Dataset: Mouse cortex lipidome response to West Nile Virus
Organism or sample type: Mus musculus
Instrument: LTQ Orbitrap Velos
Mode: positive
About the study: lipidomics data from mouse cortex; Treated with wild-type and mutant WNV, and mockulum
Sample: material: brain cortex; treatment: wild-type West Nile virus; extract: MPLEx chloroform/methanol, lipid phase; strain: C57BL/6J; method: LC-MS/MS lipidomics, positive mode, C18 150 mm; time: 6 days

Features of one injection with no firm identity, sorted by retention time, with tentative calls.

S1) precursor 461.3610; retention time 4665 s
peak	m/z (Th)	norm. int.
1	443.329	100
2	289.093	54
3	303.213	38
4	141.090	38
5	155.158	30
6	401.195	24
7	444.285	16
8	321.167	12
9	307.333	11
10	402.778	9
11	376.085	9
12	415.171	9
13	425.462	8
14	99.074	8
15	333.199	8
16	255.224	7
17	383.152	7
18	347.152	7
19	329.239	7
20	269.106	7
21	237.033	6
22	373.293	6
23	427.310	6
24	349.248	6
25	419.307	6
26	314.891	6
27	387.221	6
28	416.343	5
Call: Best ion formula, uncertain: C29H49O4+. A better scan would help confirm this. Some main peaks are unassigned, so the spectrum may be mixed.

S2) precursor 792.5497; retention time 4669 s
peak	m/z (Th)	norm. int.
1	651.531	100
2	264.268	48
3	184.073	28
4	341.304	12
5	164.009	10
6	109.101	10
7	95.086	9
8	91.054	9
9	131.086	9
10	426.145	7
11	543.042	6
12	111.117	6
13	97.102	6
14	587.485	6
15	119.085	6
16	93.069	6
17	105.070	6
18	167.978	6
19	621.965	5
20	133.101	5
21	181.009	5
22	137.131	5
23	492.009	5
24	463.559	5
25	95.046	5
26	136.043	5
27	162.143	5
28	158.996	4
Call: Ion formula C45H79NO8P+; adduct and structure open.

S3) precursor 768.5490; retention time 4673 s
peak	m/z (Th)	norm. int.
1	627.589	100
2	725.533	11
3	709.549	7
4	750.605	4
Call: Best ion formula, uncertain: C43H79NO8P+. A better scan would help confirm this.

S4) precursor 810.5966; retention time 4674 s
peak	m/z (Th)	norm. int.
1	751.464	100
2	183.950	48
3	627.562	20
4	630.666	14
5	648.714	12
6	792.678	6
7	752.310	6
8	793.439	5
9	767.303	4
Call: Best ion formula, uncertain: C46H85NO8P+. Some main peaks are unassigned, so the spectrum may be mixed.

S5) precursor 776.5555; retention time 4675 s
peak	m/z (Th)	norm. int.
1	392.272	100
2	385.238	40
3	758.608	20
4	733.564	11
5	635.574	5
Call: Ion formula C45H79NO7P+; adduct and structure open. A better scan would help confirm this.
Peak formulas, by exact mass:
  m/z 385.238 C24H33O4+
  m/z 635.574 C44H75O2+

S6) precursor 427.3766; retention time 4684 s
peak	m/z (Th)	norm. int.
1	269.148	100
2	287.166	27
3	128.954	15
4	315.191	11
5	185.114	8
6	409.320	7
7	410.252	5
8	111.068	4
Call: Ion formula C26H51O4+; adduct and structure open. A better scan would help confirm this. Some main peaks are unassigned, so the spectrum may be mixed.

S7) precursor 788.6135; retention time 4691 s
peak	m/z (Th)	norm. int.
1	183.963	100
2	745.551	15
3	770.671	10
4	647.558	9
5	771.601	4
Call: Tentatively the lipid PC 36:1 (C44H86NO8P, [M+H]+). A better scan would help confirm this.
Peak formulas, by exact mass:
  m/z 183.963 C2H3NO7P+
  m/z 647.558 C41H75O5+

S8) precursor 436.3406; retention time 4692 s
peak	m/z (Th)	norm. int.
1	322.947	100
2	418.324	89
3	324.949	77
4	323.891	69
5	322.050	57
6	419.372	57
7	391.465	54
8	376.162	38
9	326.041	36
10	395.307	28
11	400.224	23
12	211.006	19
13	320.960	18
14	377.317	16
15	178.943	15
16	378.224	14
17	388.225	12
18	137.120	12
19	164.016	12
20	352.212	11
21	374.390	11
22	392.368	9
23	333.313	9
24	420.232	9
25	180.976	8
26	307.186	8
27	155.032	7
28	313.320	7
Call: Best ion formula, uncertain: C26H46NO4+. Some main peaks are unassigned, so the spectrum may be mixed.
